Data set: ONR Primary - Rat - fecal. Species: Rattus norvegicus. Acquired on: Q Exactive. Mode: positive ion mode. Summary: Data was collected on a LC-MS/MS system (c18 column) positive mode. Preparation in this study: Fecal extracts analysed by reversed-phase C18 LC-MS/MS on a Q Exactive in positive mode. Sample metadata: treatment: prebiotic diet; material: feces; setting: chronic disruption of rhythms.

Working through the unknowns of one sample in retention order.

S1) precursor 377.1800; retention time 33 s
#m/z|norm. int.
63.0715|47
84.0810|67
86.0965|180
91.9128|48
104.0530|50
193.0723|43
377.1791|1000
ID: Small ions: 86.0965 C5H12N+, 84.0810 C5H10N+.

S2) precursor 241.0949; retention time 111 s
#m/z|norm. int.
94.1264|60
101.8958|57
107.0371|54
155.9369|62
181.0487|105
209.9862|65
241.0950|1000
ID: Best ion formula, uncertain: C12H14N2NaO2+. This scan alone may not settle the call.

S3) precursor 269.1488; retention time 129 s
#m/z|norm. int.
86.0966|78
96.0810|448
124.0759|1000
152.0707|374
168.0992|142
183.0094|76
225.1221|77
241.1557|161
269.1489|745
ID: Ranked ion formulas (unconfirmed): C13H21N2O4+, score 0.44. Small ions: 152.0707 C8H10NO2+, 124.0759 C7H10NO+, 96.0810 C6H10N+, 86.0966 C5H12N+.

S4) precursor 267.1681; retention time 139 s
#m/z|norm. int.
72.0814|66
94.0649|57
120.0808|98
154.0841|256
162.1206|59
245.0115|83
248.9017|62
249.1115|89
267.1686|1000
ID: C12H24N2NaO3+; most likely C12H24N2O3 as [M+Na]+. No structure assigned. Confidence 0.71.
Peaks:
72.0814 C4H10N+
94.0649 C6H8N+
120.0808 C8H10N+
154.0841 C6H13NNaO2+
267.1686 precursor
Ranked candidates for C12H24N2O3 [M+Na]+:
Leucylleucine, CC(C)CC(N)C(=O)NC(CC(C)C)C(=O)O (0.18)
none of these (0.82)

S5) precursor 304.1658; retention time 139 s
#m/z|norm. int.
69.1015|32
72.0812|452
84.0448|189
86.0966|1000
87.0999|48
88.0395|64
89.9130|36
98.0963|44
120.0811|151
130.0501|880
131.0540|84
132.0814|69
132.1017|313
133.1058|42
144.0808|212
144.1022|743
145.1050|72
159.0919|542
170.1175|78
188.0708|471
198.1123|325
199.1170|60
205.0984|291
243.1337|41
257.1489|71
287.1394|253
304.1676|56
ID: [M+H]+ of C16H21N3O3; probably Val-trp, CC(C)C(N)C(=O)NC(Cc1c[nH]c2ccccc12)C(=O)O or a near isomer. Confidence 0.75.
Peaks:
72.0812 C4H10N+
84.0448 C4H6NO+
86.0966 C5H12N+
88.0395 C3H6NO2+
98.0963 C6H12N+
120.0811 C8H10N+
130.0501 C5H8NO3+
132.0814 C9H10N+
132.1017 C6H14NO2+
144.0808 C10H10N+
144.1022 C7H14NO2+
159.0919 C10H11N2+
170.1175 C9H16NO2+
188.0708 C11H10NO2+
198.1123 C10H16NO3+
205.0984 C11H13N2O2+ (C5H9NO lost)
287.1394 C16H19N2O3+ (NH3 lost)
304.1676 precursor
Ranked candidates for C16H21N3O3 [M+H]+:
Val-trp, CC(C)C(N)C(=O)NC(Cc1c[nH]c2ccccc12)C(=O)O (0.25)
2-(2-aminopentanoylamino)-3-(1H-indol-3-yl)propanoic acid, CCCC(N)C(=O)NC(Cc1c[nH]c2ccccc12)C(=O)O (0.06)
none of these (0.69)

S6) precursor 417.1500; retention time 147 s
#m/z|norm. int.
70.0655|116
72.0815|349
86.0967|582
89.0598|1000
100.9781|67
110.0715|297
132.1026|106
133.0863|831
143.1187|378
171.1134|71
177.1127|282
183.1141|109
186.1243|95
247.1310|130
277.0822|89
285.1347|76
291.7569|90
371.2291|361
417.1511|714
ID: Small ions: 171.1134 C8H15N2O2+, 143.1187 C7H15N2O+, 133.0863 C6H13O3+, 132.1026 C6H14NO2+, 110.0715 C5H8N3+, 89.0598 C4H9O2+, 86.0967 C5H12N+, 72.0815 C4H10N+, 70.0655 C4H8N+.

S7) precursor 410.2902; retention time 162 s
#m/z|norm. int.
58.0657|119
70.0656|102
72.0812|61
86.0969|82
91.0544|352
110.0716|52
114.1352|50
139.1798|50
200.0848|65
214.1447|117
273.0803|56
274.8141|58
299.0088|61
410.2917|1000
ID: Best ion formula, uncertain: C23H40NO5+. Confidence 0.74.
Peaks:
58.0657 C3H8N+
70.0656 C4H8N+
72.0812 C4H10N+
86.0969 C5H12N+
91.0544 C7H7+
214.1447 C11H20NO3+
410.2917 precursor

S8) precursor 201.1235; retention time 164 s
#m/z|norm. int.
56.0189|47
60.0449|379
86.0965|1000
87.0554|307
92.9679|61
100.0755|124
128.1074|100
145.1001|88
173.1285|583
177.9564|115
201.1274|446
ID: C9H17N2O3+; most likely C9H16N2O3 as [M+H]+. No structure assigned. Confidence 0.84.
Peaks:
60.0449 C2H6NO+
86.0965 C5H12N+
87.0554 C3H7N2O+
100.0755 C5H10NO+
128.1074 C7H14NO+ (C2H3NO2 lost)
173.1285 C8H17N2O2+ (CO lost)
Ranked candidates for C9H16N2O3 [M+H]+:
Cyclo-(Ile-Ser), CCC(C)C1NC(=O)C(CO)NC1=O (0.26)
CC(C)CC1N=C(O)C(CO)N=C1O (0.19)
none of these (0.55)

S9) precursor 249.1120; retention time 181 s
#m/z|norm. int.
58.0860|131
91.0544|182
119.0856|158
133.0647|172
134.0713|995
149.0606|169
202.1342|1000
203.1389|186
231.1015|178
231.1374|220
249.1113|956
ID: Ion formula C14H17O4+; adduct and structure open. This scan alone may not settle the call.

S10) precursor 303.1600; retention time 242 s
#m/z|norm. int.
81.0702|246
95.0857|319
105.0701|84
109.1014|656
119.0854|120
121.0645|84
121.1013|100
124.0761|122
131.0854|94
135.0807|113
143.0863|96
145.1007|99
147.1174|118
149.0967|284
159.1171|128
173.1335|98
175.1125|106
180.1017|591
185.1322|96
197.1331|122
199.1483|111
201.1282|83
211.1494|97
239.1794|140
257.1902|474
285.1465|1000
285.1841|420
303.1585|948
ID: Small ions: 159.1171 C12H15+, 149.0967 C10H13O+, 147.1174 C11H15+, 145.1007 C11H13+, 143.0863 C11H11+, 135.0807 C9H11O+, 131.0854 C10H11+, 124.0761 C7H10NO+, 121.1013 C9H13+, 119.0854 C9H11+, 109.1014 C8H13+, 105.0701 C8H9+, 95.0857 C7H11+, 81.0702 C6H9+.

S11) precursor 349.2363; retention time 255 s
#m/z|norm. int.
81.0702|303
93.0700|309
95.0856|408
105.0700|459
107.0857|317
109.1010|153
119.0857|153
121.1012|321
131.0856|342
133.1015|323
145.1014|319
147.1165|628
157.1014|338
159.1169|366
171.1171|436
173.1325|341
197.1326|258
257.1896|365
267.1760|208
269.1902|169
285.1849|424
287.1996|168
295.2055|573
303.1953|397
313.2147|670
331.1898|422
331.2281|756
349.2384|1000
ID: Tentatively Alfadolone, CC12CC(=O)C3C(CCC4CC(O)CCC43C)C1CCC2C(=O)CO or a related isomer (C21H32O4, [M+H]+). Confidence 0.66.
Peaks:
81.0702 C6H9+
93.0700 C7H9+
95.0856 C7H11+
105.0700 C8H9+
107.0857 C8H11+
109.1010 C8H13+
119.0857 C9H11+
121.1012 C9H13+
131.0856 C10H11+
133.1015 C10H13+
145.1014 C11H13+
147.1165 C11H15+
157.1014 C12H13+
159.1169 C12H15+
171.1171 C13H15+
173.1325 C13H17+
257.1896 C18H25O+ (C3H8O3 lost)
269.1902 C19H25O+ (C2H8O3 lost)
285.1849 C19H25O2+ (C2H8O2 lost)
295.2055 C21H27O+ (3 H2O lost)
303.1953 C19H27O3+ (C2H6O lost)
331.2281 C21H31O3+ (H2O lost)
349.2384 precursor
Ranked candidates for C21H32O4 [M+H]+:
Alfadolone, CC12CC(=O)C3C(CCC4CC(O)CCC43C)C1CCC2C(=O)CO (0.45)
CC(=O)C1(O)CCC2C3CCC4CC(O)CCC4(C)C3C(=O)CC21C (0.20)
CC(=O)C1CCC2C3CCC4CC(O)C(O)CC4(C)C3C(=O)CC12C (0.07)
none of these (0.28)

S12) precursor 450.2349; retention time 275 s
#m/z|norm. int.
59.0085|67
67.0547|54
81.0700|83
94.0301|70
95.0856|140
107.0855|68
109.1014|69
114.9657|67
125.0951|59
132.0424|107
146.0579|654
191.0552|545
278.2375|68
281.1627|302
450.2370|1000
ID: Small ions: 109.1014 C8H13+, 107.0855 C8H11+, 95.0856 C7H11+, 81.0700 C6H9+, 67.0547 C5H7+.

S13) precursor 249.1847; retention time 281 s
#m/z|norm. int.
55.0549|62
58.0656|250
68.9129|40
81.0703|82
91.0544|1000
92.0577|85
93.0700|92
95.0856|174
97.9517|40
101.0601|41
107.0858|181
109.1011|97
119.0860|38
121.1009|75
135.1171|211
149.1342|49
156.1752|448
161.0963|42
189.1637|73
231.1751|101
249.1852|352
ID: C16H25O2+; most likely C16H24O2 as [M+H]+. No structure assigned. Confidence 0.71.
Peaks:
55.0549 C4H7+
81.0703 C6H9+
91.0544 C7H7+
93.0700 C7H9+
95.0856 C7H11+
101.0601 C5H9O2+
107.0858 C8H11+
109.1011 C8H13+
121.1009 C9H13+
135.1171 C10H15+
161.0963 C11H13O+ (C5H12O lost)
189.1637 C14H21+ (C2H4O2 lost)
231.1751 C16H23O+ (H2O lost)
249.1852 precursor

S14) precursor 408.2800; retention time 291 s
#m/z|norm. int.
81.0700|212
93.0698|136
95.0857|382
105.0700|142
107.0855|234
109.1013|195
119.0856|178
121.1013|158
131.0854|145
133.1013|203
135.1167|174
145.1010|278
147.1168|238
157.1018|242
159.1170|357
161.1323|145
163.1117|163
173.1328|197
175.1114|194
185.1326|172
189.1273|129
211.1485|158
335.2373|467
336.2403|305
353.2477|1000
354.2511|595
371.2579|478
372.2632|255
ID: Small ions: 173.1328 C13H17+, 163.1117 C11H15O+, 161.1323 C12H17+, 159.1170 C12H15+, 157.1018 C12H13+, 147.1168 C11H15+, 145.1010 C11H13+, 135.1167 C10H15+, 133.1013 C10H13+, 131.0854 C10H11+, 121.1013 C9H13+, 119.0856 C9H11+, 109.1013 C8H13+, 107.0855 C8H11+, 105.0700 C8H9+, 95.0857 C7H11+, 93.0698 C7H9+, 81.0700 C6H9+.

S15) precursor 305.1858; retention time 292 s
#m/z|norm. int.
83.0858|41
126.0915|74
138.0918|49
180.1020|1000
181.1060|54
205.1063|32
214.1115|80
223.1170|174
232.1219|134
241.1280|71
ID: Ranked ion formulas (unconfirmed): C17H25N2O3+, score 0.70. The first would be C17H24N2O3 as [M+H]+. Under C17H25N2O3+: assigned ions: 180.1020 C10H14NO2+, 138.0918 C8H12NO+, 126.0915 C7H12NO+, 83.0858 C6H11+.
